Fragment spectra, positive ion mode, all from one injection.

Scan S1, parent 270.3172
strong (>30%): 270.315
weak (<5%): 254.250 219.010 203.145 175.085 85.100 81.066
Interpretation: Ion formula C18H40N+; adduct and structure open. This scan alone may not settle the call. Observed at 9.6 min.

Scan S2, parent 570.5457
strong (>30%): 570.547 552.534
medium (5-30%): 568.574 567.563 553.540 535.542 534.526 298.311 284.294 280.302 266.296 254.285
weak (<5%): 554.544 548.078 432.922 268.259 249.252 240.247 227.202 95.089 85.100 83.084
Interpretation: Likely the lipid Cer 35:0;O3 (C35H71NO4, [M+H]+). Confidence 0.75. Observed at 9.6 min.
Annotated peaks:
- 570.547 C35H72NO4+ precursor
- 552.534 C35H70NO3+ loss of H2O
- 534.526 C35H68NO2+ loss of 2 H2O
- 298.311 C19H40NO+
- 284.294 C18H38NO+
- 254.285 C17H36N+
- 85.100 C6H13+

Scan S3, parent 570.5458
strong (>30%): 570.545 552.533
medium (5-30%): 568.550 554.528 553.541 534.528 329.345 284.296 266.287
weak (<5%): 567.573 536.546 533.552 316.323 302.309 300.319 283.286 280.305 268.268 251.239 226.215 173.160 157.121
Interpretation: Tentatively the lipid Cer 35:0;O3 (C35H71NO4, [M+H]+). Confidence 0.62. Observed at 9.7 min.
Annotated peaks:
- 570.545 C35H72NO4+ precursor
- 552.533 C35H70NO3+ loss of H2O
- 157.121 C9H17O2+

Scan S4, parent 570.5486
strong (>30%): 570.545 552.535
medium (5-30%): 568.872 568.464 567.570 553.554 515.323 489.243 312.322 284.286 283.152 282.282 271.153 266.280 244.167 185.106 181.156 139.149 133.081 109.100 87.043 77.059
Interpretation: Tentative composition C35H72NO4+. This scan alone may not settle the call. Observed at 9.7 min.

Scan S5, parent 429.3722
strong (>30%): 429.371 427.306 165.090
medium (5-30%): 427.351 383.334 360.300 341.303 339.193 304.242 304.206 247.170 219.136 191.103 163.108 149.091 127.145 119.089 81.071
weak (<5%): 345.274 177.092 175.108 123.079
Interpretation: Tentative composition C29H49O2+. Observed at 9.7 min.

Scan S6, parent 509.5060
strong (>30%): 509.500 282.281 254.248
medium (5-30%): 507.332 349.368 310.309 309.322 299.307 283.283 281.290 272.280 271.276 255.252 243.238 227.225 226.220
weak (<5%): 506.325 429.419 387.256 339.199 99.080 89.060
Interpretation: Tentative composition C32H65N2O2+. This scan alone may not settle the call. Observed at 9.7 min.

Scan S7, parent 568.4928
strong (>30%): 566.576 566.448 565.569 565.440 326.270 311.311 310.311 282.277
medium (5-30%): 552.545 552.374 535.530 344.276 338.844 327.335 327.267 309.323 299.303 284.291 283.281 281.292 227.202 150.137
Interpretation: Tentative composition C34H66NO5+. Much of the strong signal is not assigned to this ion. Observed at 9.7 min.

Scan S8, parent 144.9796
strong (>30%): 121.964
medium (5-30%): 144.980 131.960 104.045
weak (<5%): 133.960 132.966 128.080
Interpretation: Likely inorganic or metal-containing ion. Confidence 0.80. Observed at 9.8 min.

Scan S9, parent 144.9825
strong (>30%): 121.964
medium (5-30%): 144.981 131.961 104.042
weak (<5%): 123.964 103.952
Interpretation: Likely inorganic or metal-containing ion. Confidence 0.80. Observed at 9.8 min.

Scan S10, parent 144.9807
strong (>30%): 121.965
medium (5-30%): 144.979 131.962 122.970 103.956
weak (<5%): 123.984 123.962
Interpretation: Likely inorganic or metal-containing ion. Confidence 0.80. Observed at 9.9 min.

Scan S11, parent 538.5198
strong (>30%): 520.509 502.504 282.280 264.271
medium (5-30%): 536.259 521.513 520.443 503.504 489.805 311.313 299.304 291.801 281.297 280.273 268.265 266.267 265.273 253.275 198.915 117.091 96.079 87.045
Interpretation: Ion formula C34H68NO3+; adduct and structure open. Observed at 9.9 min.

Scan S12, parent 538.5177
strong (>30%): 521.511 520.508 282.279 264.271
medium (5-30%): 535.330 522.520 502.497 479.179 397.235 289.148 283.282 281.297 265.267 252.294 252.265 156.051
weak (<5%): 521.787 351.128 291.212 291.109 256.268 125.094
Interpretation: Ion formula C34H68NO3+; adduct and structure open. This scan alone may not settle the call. Observed at 9.9 min.

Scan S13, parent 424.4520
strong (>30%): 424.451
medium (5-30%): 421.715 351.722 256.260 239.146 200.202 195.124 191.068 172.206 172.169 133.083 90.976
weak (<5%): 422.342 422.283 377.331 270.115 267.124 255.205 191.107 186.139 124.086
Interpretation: Tentative composition C28H58NO+. This scan alone may not settle the call. Observed at 9.9 min.

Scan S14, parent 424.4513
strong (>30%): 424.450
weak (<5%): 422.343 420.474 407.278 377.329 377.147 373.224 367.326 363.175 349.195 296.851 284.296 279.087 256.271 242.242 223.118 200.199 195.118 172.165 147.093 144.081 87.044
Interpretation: Tentative composition C28H58NO+. Observed at 10.0 min.

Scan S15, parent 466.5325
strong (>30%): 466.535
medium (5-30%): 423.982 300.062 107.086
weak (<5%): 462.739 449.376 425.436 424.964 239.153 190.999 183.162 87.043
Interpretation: Tentative composition C32H68N+. This scan alone may not settle the call. Observed at 10.0 min.

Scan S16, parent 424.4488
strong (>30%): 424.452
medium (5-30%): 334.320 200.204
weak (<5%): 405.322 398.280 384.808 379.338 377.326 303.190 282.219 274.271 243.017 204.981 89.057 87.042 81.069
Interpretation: Tentative composition C28H58NO+. This scan alone may not settle the call. Observed at 10.0 min.

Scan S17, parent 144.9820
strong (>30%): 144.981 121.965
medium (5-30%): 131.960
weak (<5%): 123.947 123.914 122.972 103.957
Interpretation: Likely inorganic or metal-containing ion. Confidence 0.80. Observed at 10.0 min.

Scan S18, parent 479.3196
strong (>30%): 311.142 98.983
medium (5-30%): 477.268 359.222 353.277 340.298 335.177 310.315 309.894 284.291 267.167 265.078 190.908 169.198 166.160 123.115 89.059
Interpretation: Tentative composition C28H47O4S+. This scan alone may not settle the call. Observed at 10.1 min.

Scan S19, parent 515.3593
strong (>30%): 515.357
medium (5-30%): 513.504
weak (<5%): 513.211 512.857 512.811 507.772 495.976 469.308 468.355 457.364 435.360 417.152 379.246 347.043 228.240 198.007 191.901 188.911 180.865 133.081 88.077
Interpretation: Tentative composition C28H51O8+. This scan alone may not settle the call. Observed at 10.1 min.

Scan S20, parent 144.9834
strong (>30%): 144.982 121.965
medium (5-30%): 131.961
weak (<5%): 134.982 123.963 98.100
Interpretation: Tentative composition C5H2N2NaS+. The call may need more than this one scan. Much of the strong signal is not assigned to this ion. Observed at 10.1 min.

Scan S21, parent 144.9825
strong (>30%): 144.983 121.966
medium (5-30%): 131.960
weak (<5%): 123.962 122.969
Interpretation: Likely inorganic or metal-containing ion. Confidence 0.80. Observed at 10.1 min.

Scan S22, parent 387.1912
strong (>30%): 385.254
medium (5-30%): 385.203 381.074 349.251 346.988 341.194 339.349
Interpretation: Tentative composition C21H27N2O5+. This scan alone may not settle the call. Observed at 10.2 min.

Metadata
Source: Homo sapiens
Acquired on: maXis
Study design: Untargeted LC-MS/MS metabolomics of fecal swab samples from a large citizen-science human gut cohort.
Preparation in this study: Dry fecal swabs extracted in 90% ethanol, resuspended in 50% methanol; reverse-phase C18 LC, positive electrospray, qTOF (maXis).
Material: feces
Extract: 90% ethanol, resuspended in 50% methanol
Clinical group: unhealthy (not otherwise specified)
Dataset: AmericanGut3K dataset
